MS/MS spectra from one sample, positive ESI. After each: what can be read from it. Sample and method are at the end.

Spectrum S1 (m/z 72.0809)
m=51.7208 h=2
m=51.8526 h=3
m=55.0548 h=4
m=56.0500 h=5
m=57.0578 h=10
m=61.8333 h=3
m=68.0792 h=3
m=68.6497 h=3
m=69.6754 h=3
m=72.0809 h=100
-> Neutral losses: NH3 to 55.0548. Ion formula probably C4H10N+. (p = 0.89). Retention 1224 s. Collision energy 53.
Chance of each structure for C4H9N [M+H]+: N-methylcyclopropanamine, CNC1CC1 (6%); 1,2-dimethylaziridine, CC1CN1C (4%); 1-methanidylazetidin-1-ium, [CH2-][NH+]1CCC1 (4%); N-methylprop-1-en-2-amine, C=C(C)NC (3%); not listed (83%)

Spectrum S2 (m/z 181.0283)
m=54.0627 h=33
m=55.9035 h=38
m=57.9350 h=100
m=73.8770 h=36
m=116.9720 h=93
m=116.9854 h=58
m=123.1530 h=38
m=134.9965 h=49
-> Likely inorganic or metal-containing ion. (p = 0.65). Retention 1233 s. Collision energy 53.

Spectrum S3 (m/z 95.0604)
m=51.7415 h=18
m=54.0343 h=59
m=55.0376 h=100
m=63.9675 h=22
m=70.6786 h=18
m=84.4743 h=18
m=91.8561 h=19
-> Ion formula probably C5H7N2+. Some main peaks are unassigned, so the spectrum may be mixed. Retention 1234 s. Collision energy 53.

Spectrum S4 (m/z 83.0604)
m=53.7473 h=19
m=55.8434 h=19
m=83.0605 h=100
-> Composition C4H7N2+; not identified further. This scan alone may not settle the call. Retention 1226 s. Collision energy 53.

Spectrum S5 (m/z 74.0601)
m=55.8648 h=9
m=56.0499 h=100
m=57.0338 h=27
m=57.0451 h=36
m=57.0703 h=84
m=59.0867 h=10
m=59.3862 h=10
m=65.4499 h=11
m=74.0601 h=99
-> Neutral losses: H2O to 56.0499. Composition C3H8NO+; not identified further. This scan alone may not settle the call. The spectrum may be mixed. Retention 1230 s. Collision energy 53.

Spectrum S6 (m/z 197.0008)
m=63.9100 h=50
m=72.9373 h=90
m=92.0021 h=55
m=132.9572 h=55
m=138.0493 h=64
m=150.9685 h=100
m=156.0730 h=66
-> Likely inorganic or metal-containing ion. This scan alone may not settle the call. (p = 0.78). Retention 1230 s. Collision energy 53.

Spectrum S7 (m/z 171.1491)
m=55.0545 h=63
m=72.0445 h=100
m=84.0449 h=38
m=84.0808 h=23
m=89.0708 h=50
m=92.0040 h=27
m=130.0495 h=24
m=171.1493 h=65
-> Fragment formulas: 89.0708 C3H9N2O+, 72.0445 C3H6NO+, 55.0545 C4H7+. Tentatively 3-Cyclohexyl-1,1-dimethylurea, CN(C)C(=O)NC1CCCCC1 (C9H18N2O, [M+H]+). (p = 0.60). Retention 1230 s. Collision energy 53.
Chance of each structure for C9H18N2O [M+H]+: 3-Cyclohexyl-1,1-dimethylurea, CN(C)C(=O)NC1CCCCC1 (60%); N,N,4,4,6-pentamethyl-5,6-dihydro-1,3-oxazin-2-amine, CC1CC(C)(C)N=C(N(C)C)O1 (10%); not listed (30%)

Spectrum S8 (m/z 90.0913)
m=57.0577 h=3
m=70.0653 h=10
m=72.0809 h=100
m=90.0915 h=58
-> Neutral losses: H2O to 72.0809. Likely Dimethylethanolamine, CN(C)CCO (C4H11NO, [M+H]+). Likely class: Organonitrogen compounds. (p = 0.77). Retention 1227 s. Collision energy 53.
Chance of each structure for C4H11NO [M+H]+: Dimethylethanolamine, CN(C)CCO (77%); not listed (23%)

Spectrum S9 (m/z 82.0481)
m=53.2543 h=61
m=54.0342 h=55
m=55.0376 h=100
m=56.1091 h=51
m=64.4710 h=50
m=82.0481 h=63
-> Neutral losses: HCN to 55.0376. Composition C4H5N2+; not identified further. The selected precursor is its M+1 isotope peak. Retention 1236 s. Collision energy 53.

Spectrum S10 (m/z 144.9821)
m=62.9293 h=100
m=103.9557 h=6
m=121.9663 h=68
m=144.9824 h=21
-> Likely inorganic or metal-containing ion. (p = 0.80). Retention 1230 s. Collision energy 53.

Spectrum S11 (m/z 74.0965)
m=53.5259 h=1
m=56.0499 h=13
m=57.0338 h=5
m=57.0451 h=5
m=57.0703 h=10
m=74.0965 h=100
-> Neutral losses: NH3 to 57.0703. Composition C4H12N+; not identified further. Retention 1227 s. Collision energy 53.

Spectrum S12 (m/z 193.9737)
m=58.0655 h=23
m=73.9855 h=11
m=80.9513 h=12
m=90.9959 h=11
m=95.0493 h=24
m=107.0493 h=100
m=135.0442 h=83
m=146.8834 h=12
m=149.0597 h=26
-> No confident formula. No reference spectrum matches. Retention 1224 s. Collision energy 53.

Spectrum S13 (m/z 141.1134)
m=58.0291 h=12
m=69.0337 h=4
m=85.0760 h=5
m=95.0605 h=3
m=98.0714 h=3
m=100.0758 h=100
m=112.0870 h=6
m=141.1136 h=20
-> Composition C6H13N4+; not identified further. Retention 1236 s. Collision energy 53.

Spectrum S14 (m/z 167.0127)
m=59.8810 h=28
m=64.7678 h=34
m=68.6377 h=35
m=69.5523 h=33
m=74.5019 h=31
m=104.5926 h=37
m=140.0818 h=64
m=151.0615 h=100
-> Likely inorganic or metal-containing ion. This scan alone may not settle the call. (p = 0.78). Retention 1227 s. Collision energy 53.

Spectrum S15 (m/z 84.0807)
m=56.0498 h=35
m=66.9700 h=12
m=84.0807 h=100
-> Neutral losses: C2H4 to 56.0498. Composition C5H10N+; not identified further. This scan alone may not settle the call. (p = 0.98) The spectrum may be mixed. Retention 1224 s. Collision energy 53.
Chance of each structure for C5H9N [M+H]+: Pentanenitrile, CCCCC#N (13%); not listed (87%)

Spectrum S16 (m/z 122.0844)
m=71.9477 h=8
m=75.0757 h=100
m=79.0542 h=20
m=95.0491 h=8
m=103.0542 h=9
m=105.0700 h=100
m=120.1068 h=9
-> No confident formula. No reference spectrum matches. The spectrum may be mixed. Retention 1230 s. Collision energy 53.

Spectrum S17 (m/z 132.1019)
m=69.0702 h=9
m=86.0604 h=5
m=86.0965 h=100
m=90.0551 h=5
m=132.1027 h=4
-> Neutral losses: CH2O2 to 86.0965. Tentatively Leucine, CC(C)CC(N)C(=O)O or a related isomer (C6H13NO2, [M+H]+). Likely class: Carboxylic acids and derivatives. (p = 0.55). Retention 1230 s. Collision energy 53.
Chance of each structure for C6H13NO2 [M+H]+: Leucine, CC(C)CC(N)C(=O)O (27%); Isoleucine, CCC(C)C(N)C(=O)O (10%); not listed (63%)

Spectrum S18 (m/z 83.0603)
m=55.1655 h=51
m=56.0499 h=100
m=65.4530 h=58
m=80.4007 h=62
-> Neutral losses: HCN to 56.0499. Composition C4H7N2+; not identified further. This scan alone may not settle the call. Some main peaks are unassigned, so the spectrum may be mixed. Retention 1227 s. Collision energy 53.

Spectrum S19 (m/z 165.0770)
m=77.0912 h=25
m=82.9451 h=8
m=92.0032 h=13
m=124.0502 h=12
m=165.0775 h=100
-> Composition C7H9N4O+; not identified further. This scan alone may not settle the call. Retention 1227 s. Collision energy 53.

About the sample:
Mass spectrometer: Thermo Q Exactive Orbitrap
Run type: pooled QC
Sample: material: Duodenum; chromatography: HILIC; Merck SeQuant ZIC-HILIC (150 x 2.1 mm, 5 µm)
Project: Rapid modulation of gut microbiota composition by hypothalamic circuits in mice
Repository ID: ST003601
